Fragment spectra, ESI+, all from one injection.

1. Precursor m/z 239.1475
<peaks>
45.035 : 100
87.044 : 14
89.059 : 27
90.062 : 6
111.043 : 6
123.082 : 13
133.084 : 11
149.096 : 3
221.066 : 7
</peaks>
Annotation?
Fragment formulas: 89.059 C4H9O2+, 87.044 C4H7O2+, 45.035 C2H5O+. Tentatively pentaethylene glycol, OCCOCCOCCOCCOCCO (C10H22O6, [M+H]+). Class: Organooxygen compounds. Estimated probability 0.64.
Possible structures for C10H22O6 [M+H]+ (probability): 64% pentaethylene glycol, OCCOCCOCCOCCOCCO | 36% something else

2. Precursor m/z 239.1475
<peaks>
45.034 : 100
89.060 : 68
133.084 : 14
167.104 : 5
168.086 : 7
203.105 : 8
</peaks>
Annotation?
Tentatively pentaethylene glycol, OCCOCCOCCOCCOCCO (C10H22O6, [M+H]+). Class: Organooxygen compounds. Estimated probability 0.66.
Possible structures for C10H22O6 [M+H]+ (probability): 66% pentaethylene glycol, OCCOCCOCCOCCOCCO | 34% something else

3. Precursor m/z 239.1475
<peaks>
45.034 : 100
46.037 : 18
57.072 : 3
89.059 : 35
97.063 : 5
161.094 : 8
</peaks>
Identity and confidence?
Tentatively pentaethylene glycol, OCCOCCOCCOCCOCCO (C10H22O6, [M+H]+). Estimated probability 0.57.
Possible structures for C10H22O6 [M+H]+ (probability): 57% pentaethylene glycol, OCCOCCOCCOCCOCCO | 43% something else

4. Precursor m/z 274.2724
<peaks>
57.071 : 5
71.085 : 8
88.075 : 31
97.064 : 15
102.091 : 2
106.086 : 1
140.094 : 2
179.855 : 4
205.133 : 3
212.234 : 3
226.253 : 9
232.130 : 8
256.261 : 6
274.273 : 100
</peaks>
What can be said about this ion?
Peaks explained: 226.253 C15H32N+, 97.064 C6H9O+, 88.075 C4H10NO+, 71.085 C5H11+. Composition C16H36NO2+; not identified further. Estimated probability 1.00.
Possible structures (probability): 30% Palmitic acid, CCCCCCCCCCCCCCCC(=O)O as [M+NH4]+ | 14% Lauryldiethanolamine, CCCCCCCCCCCCN(CCO)CCO as [M+H]+ | 56% something else

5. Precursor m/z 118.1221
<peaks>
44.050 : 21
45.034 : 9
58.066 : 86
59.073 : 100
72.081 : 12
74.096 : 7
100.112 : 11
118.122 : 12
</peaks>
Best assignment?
Fragment formulas: 72.081 C4H10N+, 58.066 C3H8N+, 44.050 C2H6N+. [M+H]+ of C6H15NO, probably N,N-Diethylethanolamine, CCN(CC)CCO. Class: Organonitrogen compounds. Estimated probability 0.80.
Possible structures for C6H15NO [M+H]+ (probability): 80% N,N-Diethylethanolamine, CCN(CC)CCO | 20% something else

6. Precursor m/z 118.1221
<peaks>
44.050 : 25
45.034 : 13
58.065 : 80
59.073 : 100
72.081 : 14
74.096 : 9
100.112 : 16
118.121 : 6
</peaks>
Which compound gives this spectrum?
Fragment formulas: 100.112 C6H14N+, 58.065 C3H8N+, 44.050 C2H6N+. [M+H]+ of C6H15NO, probably N,N-Diethylethanolamine, CCN(CC)CCO. Class: Organonitrogen compounds. Estimated probability 0.80.
Possible structures for C6H15NO [M+H]+ (probability): 80% N,N-Diethylethanolamine, CCN(CC)CCO | 20% something else

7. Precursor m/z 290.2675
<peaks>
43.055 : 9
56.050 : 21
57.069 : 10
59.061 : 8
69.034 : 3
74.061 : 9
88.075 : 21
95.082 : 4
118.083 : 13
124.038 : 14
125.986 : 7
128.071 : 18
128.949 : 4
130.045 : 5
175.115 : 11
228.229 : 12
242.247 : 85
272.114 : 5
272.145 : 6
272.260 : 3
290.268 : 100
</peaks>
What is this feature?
Peaks explained: 242.247 C15H32NO+, 88.075 C4H10NO+, 57.069 C4H9+, 56.050 C3H6N+. [M+H]+ of C16H35NO3; a weak lead is N,N-bis(2-hydroxyethyl)dodecan-1-amine oxide, CCCCCCCCCCCC[N+]([O-])(CCO)CCO or something close to it. Class: Organonitrogen compounds. Estimated probability 0.56.
Possible structures for C16H35NO3 [M+H]+ (probability): 56% N,N-bis(2-hydroxyethyl)dodecan-1-amine oxide, CCCCCCCCCCCC[N+]([O-])(CCO)CCO | 44% something else

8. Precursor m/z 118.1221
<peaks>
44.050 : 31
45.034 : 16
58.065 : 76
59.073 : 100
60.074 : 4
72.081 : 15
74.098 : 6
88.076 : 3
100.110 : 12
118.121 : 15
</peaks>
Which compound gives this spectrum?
Peaks explained: 100.110 C6H14N+, 74.098 C4H12N+, 72.081 C4H10N+, 58.065 C3H8N+, 45.034 C2H5O+, 44.050 C2H6N+. [M+H]+ of C6H15NO, probably N,N-Diethylethanolamine, CCN(CC)CCO. Class: Organonitrogen compounds. Estimated probability 0.80.
Possible structures for C6H15NO [M+H]+ (probability): 80% N,N-Diethylethanolamine, CCN(CC)CCO | 20% something else

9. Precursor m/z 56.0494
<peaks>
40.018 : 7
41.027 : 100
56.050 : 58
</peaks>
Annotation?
Tentative composition C3H6N+. Possibly formed in the source. Estimated probability 0.80.

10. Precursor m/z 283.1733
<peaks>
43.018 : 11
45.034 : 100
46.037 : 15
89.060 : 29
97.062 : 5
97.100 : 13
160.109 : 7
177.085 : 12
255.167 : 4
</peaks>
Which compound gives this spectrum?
Fragment formulas: 97.100 C7H13+, 89.060 C4H9O2+, 45.034 C2H5O+, 43.018 C2H3O+. [M+H]+ of C12H26O7, probably Hexaethylene glycol, OCCOCCOCCOCCOCCOCCO. Class: Organooxygen compounds. Estimated probability 0.85.
Possible structures for C12H26O7 [M+H]+ (probability): 85% Hexaethylene glycol, OCCOCCOCCOCCOCCOCCO | 15% something else

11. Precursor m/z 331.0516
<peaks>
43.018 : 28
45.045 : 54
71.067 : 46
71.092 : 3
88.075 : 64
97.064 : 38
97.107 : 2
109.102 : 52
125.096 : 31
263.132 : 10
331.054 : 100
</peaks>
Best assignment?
[M+K]+ of C10H16N2O8, probably EDTA, O=C(O)CN(CCN(CC(=O)O)CC(=O)O)CC(=O)O. Class: Carboxylic acids and derivatives. Another ion of the same compound would help confirm this. Estimated probability 0.81.

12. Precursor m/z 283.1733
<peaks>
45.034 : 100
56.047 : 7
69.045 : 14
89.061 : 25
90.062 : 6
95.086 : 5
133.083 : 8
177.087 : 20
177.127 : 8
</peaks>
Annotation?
Tentative formulas, best first: C12H27O7+ (score 0.31, explains 44%); C16H27O2S+ (score 0.09, explains 51%). Small ions: 89.061 C4H9O2+, 69.045 C3H5N2+, 45.034 C2H5O+. Often a marker: 89.061 (polyethylene glycol unit); isomers are possible.

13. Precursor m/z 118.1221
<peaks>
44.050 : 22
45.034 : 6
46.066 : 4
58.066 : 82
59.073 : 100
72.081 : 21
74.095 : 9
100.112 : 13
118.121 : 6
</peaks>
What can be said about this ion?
[M+H]+ of C6H15NO, probably N,N-Diethylethanolamine, CCN(CC)CCO. Class: Organonitrogen compounds. Estimated probability 0.80.
Possible structures for C6H15NO [M+H]+ (probability): 80% N,N-Diethylethanolamine, CCN(CC)CCO | 20% something else

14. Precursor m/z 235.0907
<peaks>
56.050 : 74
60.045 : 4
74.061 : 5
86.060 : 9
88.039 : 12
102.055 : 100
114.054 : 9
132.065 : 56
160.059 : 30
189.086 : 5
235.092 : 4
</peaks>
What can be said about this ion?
Fragments: 132.065 C5H10NO3+, 102.055 C4H8NO2+, 56.050 C3H6N+. Tentatively Ethylenediaminetriacetic acid, O=C(O)CNCCN(CC(=O)O)CC(=O)O (C8H14N2O6, [M+H]+). Class: Carboxylic acids and derivatives. Estimated probability 0.70.
Possible structures for C8H14N2O6 [M+H]+ (probability): 70% Ethylenediaminetriacetic acid, O=C(O)CNCCN(CC(=O)O)CC(=O)O | 30% something else

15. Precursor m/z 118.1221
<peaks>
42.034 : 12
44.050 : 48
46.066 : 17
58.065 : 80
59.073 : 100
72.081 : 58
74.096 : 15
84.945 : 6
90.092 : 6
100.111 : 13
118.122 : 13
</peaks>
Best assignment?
Peaks explained: 100.111 C6H14N+, 74.096 C4H12N+, 72.081 C4H10N+, 58.065 C3H8N+, 46.066 C2H8N+, 44.050 C2H6N+. [M+H]+ of C6H15NO, probably N,N-Diethylethanolamine, CCN(CC)CCO. Class: Organonitrogen compounds. Estimated probability 0.79.
Possible structures for C6H15NO [M+H]+ (probability): 79% N,N-Diethylethanolamine, CCN(CC)CCO | 21% something else

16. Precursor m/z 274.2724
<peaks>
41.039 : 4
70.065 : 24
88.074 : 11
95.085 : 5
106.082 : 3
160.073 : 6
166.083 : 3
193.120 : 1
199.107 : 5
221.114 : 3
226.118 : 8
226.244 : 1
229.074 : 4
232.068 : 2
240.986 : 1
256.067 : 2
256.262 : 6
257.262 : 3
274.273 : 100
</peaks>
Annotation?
Assigned ions: 256.262 C16H34NO+, 88.074 C4H10NO+, 70.065 C4H8N+. Composition C16H36NO2+; not identified further. Estimated probability 0.94.
Possible structures (probability): 29% Palmitic acid, CCCCCCCCCCCCCCCC(=O)O as [M+NH4]+ | 7% Ethyl myristate, CCCCCCCCCCCCCC(=O)OCC as [M+NH4]+ | 4% Lauryldiethanolamine, CCCCCCCCCCCCN(CCO)CCO as [M+H]+ | 60% something else

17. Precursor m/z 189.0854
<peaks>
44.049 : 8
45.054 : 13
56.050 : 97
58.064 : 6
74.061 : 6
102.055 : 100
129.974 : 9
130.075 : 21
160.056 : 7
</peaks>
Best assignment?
Fragments: 102.055 C4H8NO2+, 56.050 C3H6N+. C7H13N2O4+; most likely C7H12N2O4 as [M+H]+. No structure assigned. Class: Carboxylic acids and derivatives. Estimated probability 0.81.
Possible structures for C7H12N2O4 [M+H]+ (probability): 28% 2-[3-(carboxymethyl)imidazolidin-1-yl]acetic acid, O=C(O)CN1CCN(CC(=O)O)C1 | 72% something else

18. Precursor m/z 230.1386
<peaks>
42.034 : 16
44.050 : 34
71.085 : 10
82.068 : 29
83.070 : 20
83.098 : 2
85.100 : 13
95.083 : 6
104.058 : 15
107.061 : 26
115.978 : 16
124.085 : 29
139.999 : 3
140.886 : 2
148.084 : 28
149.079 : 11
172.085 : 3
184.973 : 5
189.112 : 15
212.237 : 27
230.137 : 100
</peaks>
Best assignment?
Tentative composition C12H16N5+. The call may need more than this one scan.

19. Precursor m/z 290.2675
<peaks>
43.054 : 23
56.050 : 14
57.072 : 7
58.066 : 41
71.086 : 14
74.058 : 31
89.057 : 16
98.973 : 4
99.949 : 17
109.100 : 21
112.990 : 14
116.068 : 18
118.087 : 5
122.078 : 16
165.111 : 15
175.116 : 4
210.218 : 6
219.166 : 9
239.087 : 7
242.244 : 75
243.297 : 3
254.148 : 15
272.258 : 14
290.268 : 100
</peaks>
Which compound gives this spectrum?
Assigned ions: 109.100 C8H13+, 58.066 C3H8N+, 56.050 C3H6N+, 43.054 C3H7+. C16H36NO3+; most likely C16H35NO3 as [M+H]+. No structure assigned.

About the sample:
Species: Homo sapiens
Mass spectrometer: 6545 Q-TOF LC/MS
Title: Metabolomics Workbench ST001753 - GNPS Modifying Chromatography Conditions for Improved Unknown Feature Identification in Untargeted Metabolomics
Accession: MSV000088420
